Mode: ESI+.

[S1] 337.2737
top [> 70 %]: [113.0605 [C6H9O2+]]
high [30–70 %]: [145.1010 [C11H13+] 135.1175 [C10H15+] 95.0860 [C7H11+] 95.0495 [C6H7O+] 107.0848 [C8H11+]]
mid [10–30 %]: [105.0709 [C8H9+] 219.2091 121.1014 [C9H13+] 133.1009 [C10H13+] 147.1177 [C11H15+] 91.0541 [C7H7+] 109.1012 [C8H13+] 93.0714 117.0695 [C9H9+] 131.0863 [C10H11+] 119.0853 [C9H11+] 149.1317 161.1296 159.1164 [C12H15+] 114.0635 137.1316 109.0655 [C7H9O+] 129.0702 [C10H9+] 143.0845 171.1181 [C13H15+]]
low [≤ 10 %]: [175.1476 [C13H19+] 153.0913 [C9H13O2+]]
Interpretation: Ion formula probably C21H37O3+. Estimated probability 0.50. Retention 627 s.

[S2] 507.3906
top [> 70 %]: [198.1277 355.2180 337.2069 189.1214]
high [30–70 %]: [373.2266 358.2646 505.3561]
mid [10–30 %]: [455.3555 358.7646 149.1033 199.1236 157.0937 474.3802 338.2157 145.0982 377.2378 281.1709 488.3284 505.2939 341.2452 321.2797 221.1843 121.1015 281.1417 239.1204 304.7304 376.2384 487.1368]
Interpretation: Fragments with one fitting formula: 121.1015 C9H13+. Retention 651 s.

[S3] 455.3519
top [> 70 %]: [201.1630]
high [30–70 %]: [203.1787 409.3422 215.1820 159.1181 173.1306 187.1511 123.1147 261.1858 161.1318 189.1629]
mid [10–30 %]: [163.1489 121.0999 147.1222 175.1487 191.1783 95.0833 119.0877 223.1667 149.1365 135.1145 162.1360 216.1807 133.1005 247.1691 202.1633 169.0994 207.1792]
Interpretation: Ion C30H47O3+, likely [M+H]+ of C30H46O3; structure open. Much of the strong signal is not assigned to this ion. Retention 662 s.

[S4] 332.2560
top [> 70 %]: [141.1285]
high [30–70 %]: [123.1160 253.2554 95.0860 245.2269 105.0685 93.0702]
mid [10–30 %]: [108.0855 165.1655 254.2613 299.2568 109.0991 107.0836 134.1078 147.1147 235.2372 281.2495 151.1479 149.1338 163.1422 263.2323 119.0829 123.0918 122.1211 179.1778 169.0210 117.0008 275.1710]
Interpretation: Fragments with one fitting formula: 151.1479 C11H19+, 149.1338 C11H17+, 141.1285 C9H17O+, 123.0918 C7H11N2+, 95.0860 C7H11+, 93.0702 C7H9+. Retention 743 s.

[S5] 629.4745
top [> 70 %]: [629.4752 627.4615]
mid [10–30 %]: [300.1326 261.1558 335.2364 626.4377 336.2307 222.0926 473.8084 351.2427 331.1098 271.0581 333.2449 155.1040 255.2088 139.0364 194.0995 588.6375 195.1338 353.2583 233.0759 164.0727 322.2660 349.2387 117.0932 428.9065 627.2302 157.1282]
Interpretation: No confident match or formula. Retention 800 s.

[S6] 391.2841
top [> 70 %]: [149.0234 [C8H5O3+]]
mid [10–30 %]: [150.0270 389.3271]
low [≤ 10 %]: [327.0869 347.1191 344.2234 184.8883 261.3260 279.1585 [C16H23O4+] 147.0782 170.0717 234.0754 317.0914 331.1835 121.0253 281.1747 [C16H25O4+] 284.7357 145.1013 [C11H13+] 142.0905 151.1514 196.9540 195.1088 277.0602 150.9779 195.0616 157.1606 348.2418 349.3130]
Interpretation: Ion C24H39O4+, likely [M+H]+ of C24H38O4; structure open. This scan alone may not settle the call. Estimated probability 0.71. Retention 812 s.

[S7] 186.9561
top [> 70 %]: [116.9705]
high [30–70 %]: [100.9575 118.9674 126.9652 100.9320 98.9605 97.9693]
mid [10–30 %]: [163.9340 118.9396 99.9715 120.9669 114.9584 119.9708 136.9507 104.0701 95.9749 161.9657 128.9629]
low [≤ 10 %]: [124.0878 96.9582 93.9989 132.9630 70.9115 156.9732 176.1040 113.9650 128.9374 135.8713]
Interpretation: Reads as inorganic or metal-containing ion. Estimated probability 0.80. Retention 989 s.

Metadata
The study covers: Homo sapiens, Rattus norvegicus
Acquired on: maXis
Preparation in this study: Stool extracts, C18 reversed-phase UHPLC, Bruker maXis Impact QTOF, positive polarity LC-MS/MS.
Material: stool
Method: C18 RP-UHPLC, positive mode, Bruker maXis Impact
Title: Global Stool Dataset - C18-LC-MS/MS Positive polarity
